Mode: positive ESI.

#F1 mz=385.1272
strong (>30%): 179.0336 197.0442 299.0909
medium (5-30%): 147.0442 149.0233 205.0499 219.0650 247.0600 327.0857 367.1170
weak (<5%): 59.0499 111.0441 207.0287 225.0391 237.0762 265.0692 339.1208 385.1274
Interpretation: C21H21O7+; most likely C21H20O7 as [M+H]+. No structure assigned. Retention time: 2.2 min.
Peak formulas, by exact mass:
147.0442 C9H7O2+
149.0233 C8H5O3+
179.0336 C9H7O4+
197.0442 C9H9O5+
205.0499 C11H9O4+
207.0287 C10H7O5+
219.0650 C12H11O4+
225.0391 C10H9O6+
237.0762 C12H13O5+
247.0600 C13H11O5+
299.0909 C17H15O5+ (C4H6O2 lost)
327.0857 C18H15O6+ (C3H6O lost)
367.1170 C21H19O6+ (H2O lost)
385.1274 C21H21O7+ precursor

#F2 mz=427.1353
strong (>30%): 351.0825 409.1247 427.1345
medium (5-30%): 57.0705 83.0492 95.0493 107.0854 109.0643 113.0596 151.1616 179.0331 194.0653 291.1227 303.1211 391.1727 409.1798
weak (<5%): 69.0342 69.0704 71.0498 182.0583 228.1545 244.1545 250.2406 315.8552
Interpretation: Losses from the precursor: H2O to 409.1247. Ranked ion formulas (unconfirmed): C18H23N2O10+ (78% of fragment height). Top candidate: [M+H]+ of C18H22N2O10. If C18H23N2O10+: fragments: 409.1247 C18H21N2O9+, 351.0825 C15H15N2O8+, 303.1211 C12H19N2O7+, 291.1227 C16H19O5+, 194.0653 C6H12NO6+, 113.0596 C6H9O2+, 109.0643 C7H9O+, 107.0854 C8H11+, 95.0493 C6H7O+, 83.0492 C5H7O+, 71.0498 C4H7O+, 69.0342 C4H5O+, 57.0705 C4H9+. Retention time: 2.2 min.

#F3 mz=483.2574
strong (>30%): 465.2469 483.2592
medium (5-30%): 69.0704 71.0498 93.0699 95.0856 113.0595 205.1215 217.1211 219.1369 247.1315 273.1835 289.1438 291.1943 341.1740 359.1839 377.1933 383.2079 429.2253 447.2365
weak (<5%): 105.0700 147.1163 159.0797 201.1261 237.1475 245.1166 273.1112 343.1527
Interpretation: Losses from the precursor: H2O to 465.2469, 2 H2O to 447.2365, 3 H2O to 429.2253. Ranked ion formulas (unconfirmed): C23H40NaO9+ (92% of fragment height). Top candidate: [M+Na]+ of C23H40O9. If C23H40NaO9+: main product ions: 465.2469 C23H38NaO8+, 383.2079 C20H31O7+, 377.1933 C19H30NaO6+, 341.1740 C21H25O4+, 291.1943 C16H28NaO3+, 273.1835 C16H26NaO2+, 247.1315 C13H20NaO3+, 237.1475 C12H22NaO3+, 219.1369 C12H20NaO2+, 217.1211 C12H18NaO2+, 205.1215 C11H18NaO2+, 201.1261 C12H18NaO+, 147.1163 C11H15+, 113.0595 C6H9O2+, 95.0856 C7H11+, 93.0699 C7H9+, 71.0498 C4H7O+, 69.0704 C5H9+. Retention time: 2.3 min.

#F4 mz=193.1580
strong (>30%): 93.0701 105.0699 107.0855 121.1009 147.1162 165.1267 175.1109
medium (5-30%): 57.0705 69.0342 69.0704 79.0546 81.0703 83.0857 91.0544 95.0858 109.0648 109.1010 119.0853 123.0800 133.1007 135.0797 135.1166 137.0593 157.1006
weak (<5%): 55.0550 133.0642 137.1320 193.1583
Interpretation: Ion formula probably C13H21O+. Retention time: 2.4 min.
Peak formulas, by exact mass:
55.0550 C4H7+
57.0705 C4H9+
69.0342 C4H5O+
69.0704 C5H9+
79.0546 C6H7+
81.0703 C6H9+
83.0857 C6H11+
91.0544 C7H7+
93.0701 C7H9+
95.0858 C7H11+ (C6H10O lost)
105.0699 C8H9+ (C5H12O lost)
107.0855 C8H11+ (C5H10O lost)
109.0648 C7H9O+ (C6H12 lost)
109.1010 C8H13+ (C5H8O lost)
119.0853 C9H11+ (C4H10O lost)
121.1009 C9H13+ (C4H8O lost)
123.0800 C8H11O+ (C5H10 lost)
133.1007 C10H13+ (C3H8O lost)
135.1166 C10H15+ (C3H6O lost)
137.1320 C10H17+ (C3H4O lost)
193.1583 C13H21O+ precursor

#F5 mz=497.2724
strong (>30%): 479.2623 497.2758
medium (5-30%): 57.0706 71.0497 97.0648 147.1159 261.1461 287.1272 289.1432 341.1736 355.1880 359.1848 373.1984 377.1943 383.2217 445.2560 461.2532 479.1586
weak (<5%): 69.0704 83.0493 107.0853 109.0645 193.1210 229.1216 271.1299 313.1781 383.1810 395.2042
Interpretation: Ion formula probably C26H41O9+. This scan alone may not settle the call. Retention time: 2.4 min.

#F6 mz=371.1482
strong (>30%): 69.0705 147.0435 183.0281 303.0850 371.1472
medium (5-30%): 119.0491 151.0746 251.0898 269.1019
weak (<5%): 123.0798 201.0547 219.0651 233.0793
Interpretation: Ion formula probably C21H23O6+. This scan alone may not settle the call. Retention time: 2.4 min.

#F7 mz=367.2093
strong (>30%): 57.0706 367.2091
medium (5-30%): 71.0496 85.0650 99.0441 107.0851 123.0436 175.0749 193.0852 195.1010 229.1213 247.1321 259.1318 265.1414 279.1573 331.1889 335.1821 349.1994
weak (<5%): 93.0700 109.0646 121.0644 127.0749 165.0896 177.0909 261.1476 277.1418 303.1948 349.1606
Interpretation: Ion formula probably C18H32NaO6+. Another ion of the same compound would help confirm this. Retention time: 2.4 min.
Peak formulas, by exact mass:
57.0706 C4H9+
71.0496 C4H7O+
85.0650 C5H9O+
93.0700 C7H9+
99.0441 C5H7O2+
107.0851 C8H11+
109.0646 C7H9O+
121.0644 C8H9O+
123.0436 C7H7O2+
127.0749 C7H11O2+
165.0896 C8H14NaO2+
175.0749 C11H11O2+
177.0909 C11H13O2+
193.0852 C9H14NaO3+
195.1010 C11H15O3+
265.1414 C13H22NaO4+
277.1418 C14H22NaO4+ (C4H10O2 lost)
279.1573 C14H24NaO4+ (C4H8O2 lost)
303.1948 C17H28NaO3+ (CH2O2 + H2O lost)
335.1821 C17H28NaO5+ (CH4O lost)
349.1994 C18H30NaO5+ (H2O lost)
367.2091 C18H32NaO6+ precursor

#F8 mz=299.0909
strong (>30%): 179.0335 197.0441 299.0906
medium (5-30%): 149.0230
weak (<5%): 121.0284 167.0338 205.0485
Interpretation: Ion formula probably C17H15O5+. Retention time: 2.4 min.
Peak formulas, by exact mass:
121.0284 C7H5O2+
149.0230 C8H5O3+
179.0335 C9H7O4+
197.0441 C9H9O5+
299.0906 C17H15O5+ precursor

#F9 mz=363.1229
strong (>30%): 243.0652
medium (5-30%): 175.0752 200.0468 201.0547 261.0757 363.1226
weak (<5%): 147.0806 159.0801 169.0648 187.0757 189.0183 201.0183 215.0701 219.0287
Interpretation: Ion formula probably C22H19O5+. Retention time: 2.5 min.
Peak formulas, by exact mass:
175.0752 C11H11O2+
201.0547 C12H9O3+
215.0701 C13H11O3+
243.0652 C14H11O4+
261.0757 C14H13O5+
363.1226 C22H19O5+ precursor
Ranked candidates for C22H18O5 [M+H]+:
0.07 O=C1CC(c2ccc(O)cc2)Oc2cc(OCc3ccccc3)cc(O)c21
0.04 O=C1CC(c2ccc(O)cc2)Oc2c(Cc3ccccc3)c(O)cc(O)c21
0.89 other

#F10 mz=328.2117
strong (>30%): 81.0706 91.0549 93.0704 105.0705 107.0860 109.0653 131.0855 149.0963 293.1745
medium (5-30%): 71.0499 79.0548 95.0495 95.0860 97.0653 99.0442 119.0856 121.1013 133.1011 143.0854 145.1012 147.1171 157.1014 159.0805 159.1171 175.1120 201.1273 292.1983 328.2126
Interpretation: Ion formula probably C17H30NO5+. Retention time: 2.5 min.
Peak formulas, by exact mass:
71.0499 C4H7O+
79.0548 C6H7+
81.0706 C6H9+
91.0549 C7H7+
93.0704 C7H9+
95.0495 C6H7O+
95.0860 C7H11+
97.0653 C6H9O+
99.0442 C5H7O2+
105.0705 C8H9+
107.0860 C8H11+
109.0653 C7H9O+
119.0856 C9H11+
121.1013 C9H13+
131.0855 C10H11+
133.1011 C10H13+
143.0854 C11H11+
145.1012 C11H13+
147.1171 C11H15+
149.0963 C10H13O+
157.1014 C12H13+
159.0805 C11H11O+
159.1171 C12H15+
175.1120 C12H15O+
201.1273 C14H17O+
293.1745 C17H25O4+ (H2O + NH3 lost)
328.2126 C17H30NO5+ precursor

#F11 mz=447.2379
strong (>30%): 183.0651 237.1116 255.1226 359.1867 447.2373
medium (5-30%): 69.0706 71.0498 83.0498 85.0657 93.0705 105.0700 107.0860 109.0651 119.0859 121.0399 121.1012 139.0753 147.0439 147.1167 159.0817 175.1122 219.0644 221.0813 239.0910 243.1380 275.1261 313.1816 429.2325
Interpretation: Ion formula probably C25H35O7+. Retention time: 2.5 min.
Peak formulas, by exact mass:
69.0706 C5H9+
71.0498 C4H7O+
83.0498 C5H7O+
85.0657 C5H9O+
93.0705 C7H9+
105.0700 C8H9+
107.0860 C8H11+
109.0651 C7H9O+
119.0859 C9H11+
121.1012 C9H13+
139.0753 C8H11O2+
147.0439 C9H7O2+
147.1167 C11H15+
159.0817 C11H11O+
175.1122 C12H15O+
183.0651 C9H11O4+
221.0813 C12H13O4+
237.1116 C13H17O4+
239.0910 C12H15O5+
243.1380 C16H19O2+
255.1226 C13H19O5+
313.1816 C20H25O3+
359.1867 C21H27O5+ (C4H8O2 lost)
447.2373 C25H35O7+ precursor

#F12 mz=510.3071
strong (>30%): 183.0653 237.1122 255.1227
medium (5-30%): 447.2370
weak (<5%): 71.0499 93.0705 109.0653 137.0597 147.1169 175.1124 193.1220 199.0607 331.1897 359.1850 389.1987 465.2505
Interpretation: Ranked ion formulas (unconfirmed): C27H44NO8+ (89% of fragment height). If C27H44NO8+: fragments: 447.2370 C25H35O7+, 255.1227 C13H19O5+, 237.1122 C13H17O4+, 183.0653 C9H11O4+. Retention time: 2.5 min.

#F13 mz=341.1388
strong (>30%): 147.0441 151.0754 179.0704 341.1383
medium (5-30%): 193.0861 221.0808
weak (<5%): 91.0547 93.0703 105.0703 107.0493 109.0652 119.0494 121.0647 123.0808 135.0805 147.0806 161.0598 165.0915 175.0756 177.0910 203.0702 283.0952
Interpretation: C20H21O5+; most likely C20H20O5 as [M+H]+. No structure assigned. Retention time: 2.6 min.
Peak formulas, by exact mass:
91.0547 C7H7+
107.0493 C7H7O+
119.0494 C8H7O+
123.0808 C8H11O+
147.0441 C9H7O2+
151.0754 C9H11O2+
165.0915 C10H13O2+
175.0756 C11H11O2+
177.0910 C11H13O2+
179.0704 C10H11O3+
193.0861 C11H13O3+
203.0702 C12H11O3+
221.0808 C12H13O4+
341.1383 C20H21O5+ precursor

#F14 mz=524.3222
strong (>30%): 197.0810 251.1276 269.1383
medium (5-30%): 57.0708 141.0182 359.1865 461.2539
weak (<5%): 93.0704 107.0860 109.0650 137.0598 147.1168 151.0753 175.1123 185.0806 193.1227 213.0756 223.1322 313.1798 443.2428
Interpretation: Ion formula probably C28H46NO8+. Retention time: 2.8 min.
Peak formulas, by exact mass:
57.0708 C4H9+
141.0182 C6H5O4+
147.1168 C11H15+
185.0806 C9H13O4+
197.0810 C10H13O4+
251.1276 C14H19O4+
269.1383 C14H21O5+
461.2539 C26H37O7+ (C2H9NO lost)

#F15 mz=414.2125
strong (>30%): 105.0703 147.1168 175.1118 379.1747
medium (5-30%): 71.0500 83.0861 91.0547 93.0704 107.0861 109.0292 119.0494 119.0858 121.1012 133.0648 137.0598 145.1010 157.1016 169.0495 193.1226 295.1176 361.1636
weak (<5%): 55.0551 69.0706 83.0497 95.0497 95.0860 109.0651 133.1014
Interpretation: Ion formula probably C20H32NO8+. Retention time: 2.9 min.
Peak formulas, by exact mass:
55.0551 C4H7+
69.0706 C5H9+
71.0500 C4H7O+
83.0861 C6H11+
91.0547 C7H7+
93.0704 C7H9+
95.0860 C7H11+
105.0703 C8H9+
107.0861 C8H11+
109.0292 C6H5O2+
119.0494 C8H7O+
119.0858 C9H11+
121.1012 C9H13+
133.0648 C9H9O+
133.1014 C10H13+
137.0598 C8H9O2+
145.1010 C11H13+
147.1168 C11H15+
157.1016 C12H13+
169.0495 C8H9O4+
175.1118 C12H15O+
193.1226 C12H17O2+
295.1176 C15H19O6+
361.1636 C20H25O6+ (2 H2O + NH3 lost)
379.1747 C20H27O7+ (H2O + NH3 lost)

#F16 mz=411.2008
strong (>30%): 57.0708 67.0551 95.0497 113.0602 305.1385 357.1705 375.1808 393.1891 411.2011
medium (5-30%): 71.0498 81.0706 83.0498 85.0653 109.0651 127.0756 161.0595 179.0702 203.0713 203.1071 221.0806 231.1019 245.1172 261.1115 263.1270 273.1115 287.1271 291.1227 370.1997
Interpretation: C21H31O8+; most likely C21H30O8 as [M+H]+. No structure assigned. Retention time: 2.9 min.
Peak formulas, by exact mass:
57.0708 C4H9+
67.0551 C5H7+
71.0498 C4H7O+
81.0706 C6H9+
83.0498 C5H7O+
85.0653 C5H9O+
95.0497 C6H7O+
109.0651 C7H9O+
113.0602 C6H9O2+
127.0756 C7H11O2+
161.0595 C10H9O2+
179.0702 C10H11O3+
203.0713 C12H11O3+
203.1071 C13H15O2+
221.0806 C12H13O4+
231.1019 C14H15O3+
245.1172 C15H17O3+
261.1115 C15H17O4+
263.1270 C15H19O4+
291.1227 C16H19O5+
305.1385 C17H21O5+
357.1705 C21H25O5+ (3 H2O lost)
370.1997 C19H30O7+•
375.1808 C21H27O6+ (2 H2O lost)
411.2011 C21H31O8+ precursor

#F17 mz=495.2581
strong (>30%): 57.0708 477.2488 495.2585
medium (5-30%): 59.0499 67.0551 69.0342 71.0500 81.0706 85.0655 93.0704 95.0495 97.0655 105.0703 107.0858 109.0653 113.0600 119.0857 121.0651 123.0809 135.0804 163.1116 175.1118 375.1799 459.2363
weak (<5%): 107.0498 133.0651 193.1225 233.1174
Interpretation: Ion formula probably C26H39O9+. Retention time: 2.9 min.
Peak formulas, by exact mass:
57.0708 C4H9+
59.0499 C3H7O+
67.0551 C5H7+
69.0342 C4H5O+
71.0500 C4H7O+
81.0706 C6H9+
85.0655 C5H9O+
93.0704 C7H9+
95.0495 C6H7O+
97.0655 C6H9O+
105.0703 C8H9+
107.0498 C7H7O+
107.0858 C8H11+
109.0653 C7H9O+
113.0600 C6H9O2+
119.0857 C9H11+
121.0651 C8H9O+
123.0809 C8H11O+
133.0651 C9H9O+
135.0804 C9H11O+
163.1116 C11H15O+
175.1118 C12H15O+
193.1225 C12H17O2+
233.1174 C14H17O3+
375.1799 C21H27O6+
459.2363 C26H35O7+ (2 H2O lost)
477.2488 C26H37O8+ (H2O lost)
495.2585 C26H39O9+ precursor

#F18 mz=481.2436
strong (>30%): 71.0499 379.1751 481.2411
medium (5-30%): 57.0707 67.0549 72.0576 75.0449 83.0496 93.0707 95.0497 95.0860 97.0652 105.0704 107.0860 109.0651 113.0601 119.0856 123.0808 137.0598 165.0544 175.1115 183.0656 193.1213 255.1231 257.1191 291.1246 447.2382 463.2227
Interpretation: Ion formula probably C25H37O9+. Another ion of the same compound would help confirm this. Retention time: 3.0 min.
Peak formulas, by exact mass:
57.0707 C4H9+
67.0549 C5H7+
71.0499 C4H7O+
75.0449 C3H7O2+
83.0496 C5H7O+
93.0707 C7H9+
95.0497 C6H7O+
95.0860 C7H11+
97.0652 C6H9O+
105.0704 C8H9+
107.0860 C8H11+
109.0651 C7H9O+
113.0601 C6H9O2+
119.0856 C9H11+
123.0808 C8H11O+
137.0598 C8H9O2+
165.0544 C9H9O3+
175.1115 C12H15O+
183.0656 C9H11O4+
255.1231 C13H19O5+
257.1191 C16H17O3+
291.1246 C16H19O5+
379.1751 C20H27O7+
481.2411 C25H37O9+ precursor

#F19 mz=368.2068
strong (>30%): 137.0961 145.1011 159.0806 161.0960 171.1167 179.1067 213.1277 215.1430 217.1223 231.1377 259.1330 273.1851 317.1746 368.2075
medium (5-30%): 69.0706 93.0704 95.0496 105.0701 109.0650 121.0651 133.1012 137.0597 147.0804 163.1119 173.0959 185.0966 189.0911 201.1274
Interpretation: Ion formula probably C19H30NO6+. Retention time: 3.0 min.
Peak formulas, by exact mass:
69.0706 C5H9+
93.0704 C7H9+
95.0496 C6H7O+
105.0701 C8H9+
109.0650 C7H9O+
121.0651 C8H9O+
133.1012 C10H13+
137.0597 C8H9O2+
137.0961 C9H13O+
145.1011 C11H13+
147.0804 C10H11O+
159.0806 C11H11O+
161.0960 C11H13O+
163.1119 C11H15O+
171.1167 C13H15+
173.0959 C12H13O+
179.1067 C11H15O2+
185.0966 C13H13O+
189.0911 C12H13O2+
201.1274 C14H17O+
215.1430 C15H19O+
217.1223 C14H17O2+
231.1377 C15H19O2+
259.1330 C16H19O3+
273.1851 C18H25O2+ (CH5NO4 lost)
368.2075 C19H30NO6+ precursor
Ranked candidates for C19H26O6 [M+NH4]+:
0.14 calonectrin, CC(=O)OCC12CCC(C)=CC1OC1C(OC(C)=O)CC2(C)C12CO2
0.86 other

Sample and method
Organism or sample type: Mallotus paniculatus
MS platform: Q Exactive
Extract: ethyl acetate (100%)
Method: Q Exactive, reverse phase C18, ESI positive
Material: leaves
Title: sdiv ecometabolomics toydataset
Tags: ecometabolomics
MassIVE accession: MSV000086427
